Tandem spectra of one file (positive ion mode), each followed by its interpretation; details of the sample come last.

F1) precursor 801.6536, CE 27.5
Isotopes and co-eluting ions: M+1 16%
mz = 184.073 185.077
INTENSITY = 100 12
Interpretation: Likely the lipid PC O-38:2 (C46H90NO7P, [M+H]+). The selected precursor is its M+1 isotope peak. RT 20.7 min.

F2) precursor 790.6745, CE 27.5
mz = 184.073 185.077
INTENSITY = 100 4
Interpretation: Best ion formula, uncertain: C44H93N3O6P+. This ion alone may not settle the call. The spectrum may be mixed. RT 20.7 min.

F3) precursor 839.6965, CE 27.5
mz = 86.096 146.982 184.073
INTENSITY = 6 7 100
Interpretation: Likely the lipid SM 44:3;O2 (C49H95N2O6P, [M+H]+). The spectrum may be mixed. RT 20.8 min.
Fragment ions: 86.096 C5H12N+

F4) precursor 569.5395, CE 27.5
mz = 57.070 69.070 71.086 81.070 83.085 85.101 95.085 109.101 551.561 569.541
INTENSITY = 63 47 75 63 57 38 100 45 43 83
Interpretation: Low-mass fragments fit 109.101 C8H13+, 95.085 C7H11+, 85.101 C6H13+, 83.085 C6H11+, 81.070 C6H9+, 71.086 C5H11+, 69.070 C5H9+, 57.070 C4H9+. No confident formula. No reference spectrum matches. RT 20.8 min.

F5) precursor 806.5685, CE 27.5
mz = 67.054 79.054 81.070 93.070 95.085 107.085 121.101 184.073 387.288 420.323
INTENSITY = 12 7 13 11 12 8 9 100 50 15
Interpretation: C46H81NO8P+; most likely C46H82NO9P as [M+H-H2O]+. No structure assigned. Likely class: Glycerophospholipids. The spectrum may be mixed. RT 20.8 min.
Fragment ions: 67.054 C5H7+; 79.054 C6H7+; 81.070 C6H9+; 93.070 C7H9+; 95.085 C7H11+; 107.085 C8H11+; 121.101 C9H13+; 387.288 C25H39O3+; 420.323 C22H47NO4P+

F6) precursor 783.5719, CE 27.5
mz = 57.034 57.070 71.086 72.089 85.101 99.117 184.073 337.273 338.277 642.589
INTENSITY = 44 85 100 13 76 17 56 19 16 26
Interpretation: Low-mass fragments fit 99.117 C7H15+, 85.101 C6H13+, 71.086 C5H11+, 57.070 C4H9+, 57.034 C3H5O+. No confident formula. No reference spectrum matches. The spectrum may be mixed. RT 20.9 min.

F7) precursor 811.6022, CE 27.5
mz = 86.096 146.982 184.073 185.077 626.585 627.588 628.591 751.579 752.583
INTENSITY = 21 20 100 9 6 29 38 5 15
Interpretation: Likely the lipid PC 38:4 (C46H84NO8P, [M+H]+). The selected precursor is its M+1 isotope peak. The spectrum may be mixed. RT 20.9 min.

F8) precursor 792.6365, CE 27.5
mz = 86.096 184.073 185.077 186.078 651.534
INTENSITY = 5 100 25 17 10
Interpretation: Best ion formula, uncertain: C44H89NO8P+. The selected precursor is its M+2 isotope peak. The spectrum may be mixed. RT 20.9 min.

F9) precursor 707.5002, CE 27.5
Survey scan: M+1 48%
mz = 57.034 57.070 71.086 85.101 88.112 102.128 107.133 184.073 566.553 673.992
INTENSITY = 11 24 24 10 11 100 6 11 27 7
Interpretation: Composition C43H72KO5+; not identified further. This ion alone may not settle the call. Much of the strong signal is not assigned to this ion. RT 21.0 min.

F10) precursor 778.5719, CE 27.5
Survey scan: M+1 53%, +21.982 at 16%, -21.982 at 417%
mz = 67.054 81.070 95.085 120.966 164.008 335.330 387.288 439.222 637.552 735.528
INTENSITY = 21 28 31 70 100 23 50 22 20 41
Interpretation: Best ion formula, uncertain: C43H82NNaO7P+. This ion alone may not settle the call. RT 21.0 min.
Fragment ions: 67.054 C5H7+; 81.070 C6H9+; 95.085 C7H11+; 164.008 C2H8NNaO4P+; 335.330 C23H43O+; 439.222 C21H37NaO6P+; 637.552 C41H74NaO3+; 735.528 C41H77NaO7P+

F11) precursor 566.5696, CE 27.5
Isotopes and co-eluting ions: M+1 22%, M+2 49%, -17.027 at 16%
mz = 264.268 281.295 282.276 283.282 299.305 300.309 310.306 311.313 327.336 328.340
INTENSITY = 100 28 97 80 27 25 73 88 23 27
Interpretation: Composition C36H73N2O2+; not identified further. The selected precursor is its M+1 isotope peak. RT 21.0 min.

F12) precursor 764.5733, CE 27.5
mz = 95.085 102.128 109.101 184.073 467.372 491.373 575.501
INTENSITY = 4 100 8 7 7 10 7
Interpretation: Low-mass fragments fit 109.101 C8H13+, 102.128 C6H16N+. No confident formula. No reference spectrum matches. The spectrum may be mixed. RT 21.2 min.

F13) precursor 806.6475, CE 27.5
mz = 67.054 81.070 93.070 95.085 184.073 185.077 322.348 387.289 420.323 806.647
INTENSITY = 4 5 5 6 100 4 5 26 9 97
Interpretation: Low-mass fragments fit 95.085 C7H11+, 93.070 C7H9+, 81.070 C6H9+. No confident formula. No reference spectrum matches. The spectrum may be mixed. RT 21.2 min.

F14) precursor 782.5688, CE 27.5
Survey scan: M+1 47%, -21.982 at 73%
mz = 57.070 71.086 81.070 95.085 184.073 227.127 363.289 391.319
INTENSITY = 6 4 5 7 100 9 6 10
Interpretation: C44H81NO8P+; most likely C44H80NO8P as [M+H]+. No structure assigned. Likely class: Glycerophospholipids. RT 21.3 min.
Fragment ions: 57.070 C4H9+; 71.086 C5H11+; 81.070 C6H9+; 95.085 C7H11+; 227.127 C12H19O4+; 363.289 C23H39O3+; 391.319 C25H43O3+

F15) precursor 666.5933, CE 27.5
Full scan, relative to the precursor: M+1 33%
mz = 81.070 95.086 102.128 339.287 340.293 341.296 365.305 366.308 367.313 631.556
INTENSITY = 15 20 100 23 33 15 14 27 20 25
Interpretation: Best ion formula, uncertain: C41H78NO5+. The selected precursor is its M+2 isotope peak. RT 21.4 min.

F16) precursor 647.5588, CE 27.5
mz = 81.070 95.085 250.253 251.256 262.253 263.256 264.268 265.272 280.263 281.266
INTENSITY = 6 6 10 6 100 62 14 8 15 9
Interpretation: Low-mass fragments fit 95.085 C7H11+, 81.070 C6H9+. No confident formula. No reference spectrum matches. The spectrum may be mixed. RT 21.5 min.

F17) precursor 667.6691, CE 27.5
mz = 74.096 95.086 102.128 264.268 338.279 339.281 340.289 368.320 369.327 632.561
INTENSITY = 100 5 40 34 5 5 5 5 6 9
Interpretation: Low-mass fragments fit 102.128 C6H16N+, 95.086 C7H11+, 74.096 C4H12N+. Ranked ion formulas (unconfirmed): C42H87N2O3+, score 0.49. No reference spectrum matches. The spectrum may be mixed. RT 21.6 min.

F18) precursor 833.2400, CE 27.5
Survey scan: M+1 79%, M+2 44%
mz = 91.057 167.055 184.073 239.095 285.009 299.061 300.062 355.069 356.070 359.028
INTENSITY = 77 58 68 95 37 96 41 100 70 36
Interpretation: Likely siloxane background ion. RT 21.6 min.

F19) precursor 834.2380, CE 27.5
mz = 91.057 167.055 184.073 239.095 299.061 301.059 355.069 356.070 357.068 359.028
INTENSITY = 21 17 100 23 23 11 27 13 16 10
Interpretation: Likely siloxane background ion. The spectrum may be mixed. RT 21.6 min.

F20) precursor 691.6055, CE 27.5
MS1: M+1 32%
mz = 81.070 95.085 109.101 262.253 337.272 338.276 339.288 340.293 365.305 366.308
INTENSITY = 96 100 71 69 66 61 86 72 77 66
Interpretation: Best ion formula, uncertain: C43H80NO5+. Likely class: Glycerolipids. The selected precursor is its M+1 isotope peak. RT 21.6 min.

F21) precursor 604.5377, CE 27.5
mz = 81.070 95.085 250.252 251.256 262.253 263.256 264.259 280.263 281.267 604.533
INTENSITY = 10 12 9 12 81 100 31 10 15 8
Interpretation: Low-mass fragments fit 95.085 C7H11+, 81.070 C6H9+. No confident formula. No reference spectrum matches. The spectrum may be mixed. RT 21.7 min.

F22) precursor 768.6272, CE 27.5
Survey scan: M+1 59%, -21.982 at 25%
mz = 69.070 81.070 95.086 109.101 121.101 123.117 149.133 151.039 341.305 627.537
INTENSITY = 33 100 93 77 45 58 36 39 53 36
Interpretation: Low-mass fragments fit 149.133 C11H17+, 123.117 C9H15+, 121.101 C9H13+, 109.101 C8H13+, 95.086 C7H11+, 81.070 C6H9+, 69.070 C5H9+. No confident formula. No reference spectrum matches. RT 21.7 min.

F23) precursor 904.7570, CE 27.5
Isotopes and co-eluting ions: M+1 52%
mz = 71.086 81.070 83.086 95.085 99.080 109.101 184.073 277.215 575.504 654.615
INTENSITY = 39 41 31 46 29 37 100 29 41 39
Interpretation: Low-mass fragments fit 109.101 C8H13+, 99.080 C6H11O+, 95.085 C7H11+, 83.086 C6H11+, 81.070 C6H9+, 71.086 C5H11+. No confident formula. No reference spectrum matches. RT 21.7 min.

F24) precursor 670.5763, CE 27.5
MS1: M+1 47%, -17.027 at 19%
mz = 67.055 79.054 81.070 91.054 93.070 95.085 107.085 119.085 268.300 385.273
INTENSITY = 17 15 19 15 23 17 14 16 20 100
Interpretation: C43H76NO4+; most likely C43H72O4 as [M+NH4]+. No structure assigned. RT 21.7 min.
Fragment ions: 67.055 C5H7+; 79.054 C6H7+; 81.070 C6H9+; 91.054 C7H7+; 93.070 C7H9+; 95.085 C7H11+; 107.085 C8H11+; 119.085 C9H11+; 268.300 C18H38N+; 385.273 C25H37O3+

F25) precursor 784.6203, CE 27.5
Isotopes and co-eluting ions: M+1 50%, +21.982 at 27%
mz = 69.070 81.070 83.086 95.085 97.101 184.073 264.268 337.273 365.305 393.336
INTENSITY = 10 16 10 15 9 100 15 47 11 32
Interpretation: Best ion formula, uncertain: C45H87NO7P+. Likely class: Glycerophospholipids. RT 21.7 min.
Fragment ions: 69.070 C5H9+; 81.070 C6H9+; 83.086 C6H11+; 95.085 C7H11+; 97.101 C7H13+; 264.268 C18H34N+; 337.273 C21H37O3+; 365.305 C23H41O3+; 393.336 C25H45O3+

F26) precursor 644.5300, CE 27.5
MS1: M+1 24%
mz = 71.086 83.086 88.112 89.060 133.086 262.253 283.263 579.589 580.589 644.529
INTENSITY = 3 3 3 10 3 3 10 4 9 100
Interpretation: Best ion formula, uncertain: C39H72NaO5+. RT 21.7 min.

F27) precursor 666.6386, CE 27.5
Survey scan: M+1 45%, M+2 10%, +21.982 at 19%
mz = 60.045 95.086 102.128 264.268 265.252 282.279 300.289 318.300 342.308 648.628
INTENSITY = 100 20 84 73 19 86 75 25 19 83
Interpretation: Tentatively the lipid Cer 42:1;O3 (C42H83NO4, [M+H]+). RT 21.8 min.
Fragment ions: 60.045 C2H6NO+; 95.086 C7H11+; 102.128 C6H16N+; 264.268 C18H34N+; 265.252 C18H33O+; 282.279 C18H36NO+; 300.289 C18H38NO2+; 318.300 C18H40NO3+; 648.628 C42H82NO3+

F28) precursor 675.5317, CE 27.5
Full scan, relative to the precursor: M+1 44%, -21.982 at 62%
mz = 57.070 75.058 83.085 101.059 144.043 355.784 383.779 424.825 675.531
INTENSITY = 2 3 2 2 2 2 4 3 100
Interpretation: Composition C43H72NaO4+; not identified further. This ion alone may not settle the call. RT 21.8 min.

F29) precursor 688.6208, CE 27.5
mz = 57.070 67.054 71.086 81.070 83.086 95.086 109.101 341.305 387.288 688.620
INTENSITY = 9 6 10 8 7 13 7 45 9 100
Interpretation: Likely the lipid Cer 42:1;O3 (C42H83NO4, [M+Na]+). This ion alone may not settle the call. The spectrum may be mixed. RT 21.8 min.
Fragment ions: 57.070 C4H9+; 67.054 C5H7+; 71.086 C5H11+; 81.070 C6H9+; 83.086 C6H11+; 95.086 C7H11+; 109.101 C8H13+; 341.305 C21H41O3+; 688.620 C42H83NNaO4+ precursor

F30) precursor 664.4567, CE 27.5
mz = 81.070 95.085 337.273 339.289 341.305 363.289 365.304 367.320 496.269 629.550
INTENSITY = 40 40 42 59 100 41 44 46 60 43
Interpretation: Composition C42H64O4P+; not identified further. The selected precursor is its M+1 isotope peak. The spectrum may be mixed. RT 21.9 min.

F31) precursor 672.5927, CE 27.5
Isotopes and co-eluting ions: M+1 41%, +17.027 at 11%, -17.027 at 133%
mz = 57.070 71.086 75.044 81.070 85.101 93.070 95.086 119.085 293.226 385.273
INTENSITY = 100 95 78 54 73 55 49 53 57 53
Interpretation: Best ion formula, uncertain: C43H78NO4+. This ion alone may not settle the call. RT 21.9 min.
Fragment ions: 57.070 C4H9+; 71.086 C5H11+; 75.044 C3H7O2+; 81.070 C6H9+; 85.101 C6H13+; 93.070 C7H9+; 95.086 C7H11+; 119.085 C9H11+; 293.226 C22H29+

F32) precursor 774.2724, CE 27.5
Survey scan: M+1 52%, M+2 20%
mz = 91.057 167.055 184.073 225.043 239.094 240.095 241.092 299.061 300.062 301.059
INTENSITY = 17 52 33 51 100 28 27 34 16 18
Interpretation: No confident formula. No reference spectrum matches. RT 21.9 min.

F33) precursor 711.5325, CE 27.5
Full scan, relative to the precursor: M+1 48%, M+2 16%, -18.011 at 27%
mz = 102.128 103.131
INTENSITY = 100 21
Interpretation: Composition C43H76KO5+; not identified further. This ion alone may not settle the call. Much of the strong signal is not assigned to this ion. RT 21.9 min.

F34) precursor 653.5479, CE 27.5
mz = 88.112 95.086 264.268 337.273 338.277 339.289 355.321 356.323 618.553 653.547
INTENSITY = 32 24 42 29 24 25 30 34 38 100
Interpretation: Best ion formula, uncertain: C41H74NaO4+. This ion alone may not settle the call. The spectrum may be mixed. RT 21.9 min.
Fragment ions: 95.086 C7H11+; 337.273 C21H37O3+; 339.289 C21H39O3+; 355.321 C22H43O3+; 653.547 C41H74NaO4+ precursor

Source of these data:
Acquired on: Thermo Q Exactive Orbitrap
Run type: pooled QC
Method: positive mode
Run details: chromatography: Reversed phase; Imtakt Cadenza CD-C18 (150 x 2.1mm, 3um); sample source: Heart; material: Heart
Study: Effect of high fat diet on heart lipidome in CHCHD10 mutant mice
